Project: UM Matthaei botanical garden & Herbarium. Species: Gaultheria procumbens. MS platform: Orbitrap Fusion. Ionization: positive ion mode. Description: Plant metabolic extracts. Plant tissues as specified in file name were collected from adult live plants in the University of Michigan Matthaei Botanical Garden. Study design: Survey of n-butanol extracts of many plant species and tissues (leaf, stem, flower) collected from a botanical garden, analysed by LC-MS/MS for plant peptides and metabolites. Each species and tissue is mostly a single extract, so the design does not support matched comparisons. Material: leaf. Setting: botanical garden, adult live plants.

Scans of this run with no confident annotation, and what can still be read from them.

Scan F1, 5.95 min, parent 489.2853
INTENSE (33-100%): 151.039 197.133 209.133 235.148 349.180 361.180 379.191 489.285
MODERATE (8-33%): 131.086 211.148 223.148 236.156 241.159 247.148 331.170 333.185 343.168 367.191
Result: Best ion formula, uncertain: C28H41O7+. This ion alone may not settle the call.
Annotated peaks: 131.086 C10H11+ | 151.039 C8H7O3+ | 197.133 C15H17+ | 209.133 C16H17+ | 211.148 C16H19+ | 223.148 C17H19+ | 235.148 C18H19+ | 236.156 C18H20+• | 241.159 C17H21O+ | 247.148 C19H19+ | 489.285 C28H41O7+ (precursor)

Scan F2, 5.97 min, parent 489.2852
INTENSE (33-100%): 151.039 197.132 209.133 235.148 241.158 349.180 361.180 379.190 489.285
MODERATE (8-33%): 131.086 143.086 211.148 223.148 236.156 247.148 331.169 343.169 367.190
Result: Best ion formula, uncertain: C28H41O7+. This ion alone may not settle the call.
Annotated peaks: 131.086 C10H11+ | 143.086 C11H11+ | 151.039 C8H7O3+ | 197.132 C15H17+ | 209.133 C16H17+ | 211.148 C16H19+ | 223.148 C17H19+ | 235.148 C18H19+ | 236.156 C18H20+• | 241.158 C17H21O+ | 247.148 C19H19+ | 489.285 C28H41O7+ (precursor)

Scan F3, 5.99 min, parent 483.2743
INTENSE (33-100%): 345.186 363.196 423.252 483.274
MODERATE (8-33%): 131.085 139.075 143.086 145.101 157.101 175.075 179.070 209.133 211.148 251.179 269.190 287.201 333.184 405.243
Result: Best ion formula, uncertain: C29H39O6+. A better scan would help confirm this.
Annotated peaks: 131.085 C10H11+ | 139.075 C8H11O2+ | 143.086 C11H11+ | 145.101 C11H13+ | 157.101 C12H13+ | 175.075 C11H11O2+ | 179.070 C10H11O3+ | 209.133 C16H17+ | 211.148 C16H19+ | 251.179 C19H23+ | 269.190 C19H25O+ | 287.201 C19H27O2+ | 333.184 C23H25O2+ | 363.196 C24H27O3+ | 405.243 C27H33O3+ | 423.252 C27H35O4+ | 483.274 C29H39O6+ (precursor)

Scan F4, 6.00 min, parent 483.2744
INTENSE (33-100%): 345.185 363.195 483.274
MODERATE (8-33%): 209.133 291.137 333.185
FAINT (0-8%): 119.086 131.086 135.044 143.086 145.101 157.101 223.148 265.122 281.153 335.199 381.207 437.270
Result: Best ion formula, uncertain: C29H39O6+.
Annotated peaks: 119.086 C9H11+ | 131.086 C10H11+ | 135.044 C8H7O2+ | 143.086 C11H11+ | 145.101 C11H13+ | 157.101 C12H13+ | 209.133 C16H17+ | 223.148 C17H19+ | 265.122 C18H17O2+ | 281.153 C19H21O2+ | 291.137 C20H19O2+ | 333.185 C23H25O2+ | 335.199 C23H27O2+ | 363.195 C24H27O3+ | 381.207 C24H29O4+ | 437.270 C28H37O4+ | 483.274 C29H39O6+ (precursor)

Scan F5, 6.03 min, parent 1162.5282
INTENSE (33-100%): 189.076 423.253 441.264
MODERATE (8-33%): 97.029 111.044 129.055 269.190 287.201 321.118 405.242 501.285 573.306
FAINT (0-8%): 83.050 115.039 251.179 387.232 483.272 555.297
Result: Small ions: 129.055 C6H9O3+, 115.039 C5H7O3+, 111.044 C6H7O2+, 97.029 C5H5O2+, 83.050 C5H7O+.

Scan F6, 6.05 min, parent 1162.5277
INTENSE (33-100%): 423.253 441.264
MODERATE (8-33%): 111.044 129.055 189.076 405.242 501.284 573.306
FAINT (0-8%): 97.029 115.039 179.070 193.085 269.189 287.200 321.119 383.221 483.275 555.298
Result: Small ions: 129.055 C6H9O3+, 115.039 C5H7O3+, 111.044 C6H7O2+, 97.029 C5H5O2+.

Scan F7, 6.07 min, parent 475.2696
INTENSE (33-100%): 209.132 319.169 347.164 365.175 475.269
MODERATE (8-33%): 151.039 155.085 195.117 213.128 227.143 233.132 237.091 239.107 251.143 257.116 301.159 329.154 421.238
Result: Best ion formula, uncertain: C27H39O7+.
Structure candidates for C27H38O7 [M+H]+, most likely first: CCCCOC(=O)C1CC2=CC(=O)CCC2(C)C23OC2CC2(C)C(CCC2(O)CCC(=O)O)C13 (10%) | something else (90%)
Annotated peaks: 151.039 C8H7O3+ | 155.085 C12H11+ | 195.117 C15H15+ | 209.132 C16H17+ | 213.128 C15H17O+ | 227.143 C16H19O+ | 233.132 C18H17+ | 237.091 C16H13O2+ | 239.107 C16H15O2+ | 251.143 C18H19O+ | 257.116 C16H17O3+ | 421.238 C27H33O4+ | 475.269 C27H39O7+ (precursor)

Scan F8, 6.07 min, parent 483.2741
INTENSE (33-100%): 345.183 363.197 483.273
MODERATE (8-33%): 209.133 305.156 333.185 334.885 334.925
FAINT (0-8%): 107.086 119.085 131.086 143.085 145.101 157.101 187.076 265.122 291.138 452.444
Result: Best ion formula, uncertain: C29H39O6+. A better scan would help confirm this.
Annotated peaks: 107.086 C8H11+ | 119.085 C9H11+ | 131.086 C10H11+ | 145.101 C11H13+ | 157.101 C12H13+ | 187.076 C12H11O2+ | 209.133 C16H17+ | 265.122 C18H17O2+ | 291.138 C20H19O2+ | 333.185 C23H25O2+ | 363.197 C24H27O3+ | 483.273 C29H39O6+ (precursor)
